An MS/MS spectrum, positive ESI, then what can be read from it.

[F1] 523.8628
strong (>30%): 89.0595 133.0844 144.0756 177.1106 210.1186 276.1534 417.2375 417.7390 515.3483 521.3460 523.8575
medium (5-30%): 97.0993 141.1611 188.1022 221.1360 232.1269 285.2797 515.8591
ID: Low-mass fragments fit 144.0756 C5H10N3O2+, 89.0595 C4H9O2+. Commonly read as 89.0595 (polyethylene glycol unit), though other structures fit. No formula scored well. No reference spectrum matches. Retention 414 s.
